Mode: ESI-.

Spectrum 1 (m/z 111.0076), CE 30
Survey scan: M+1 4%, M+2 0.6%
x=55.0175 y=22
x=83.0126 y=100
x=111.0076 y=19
C5H3O3-; most likely C5H4O3 as [M-H]-. No structure assigned. (p = 0.84). RT = 315 s.
Assigned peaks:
  55.0175 = C3H3O- (loss of C2O2)
  83.0126 = C4H3O2- (loss of CO)
  111.0076 = C5H3O3- (precursor)

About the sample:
Source: Arabidopsis thaliana
Instrument: Thermo Q Exactive HF hybrid Orbitrap
Material: plant tissue
Method: HILIC amide, negative mode
Dataset: Arabidopsis Nit1 knockout metabolomics
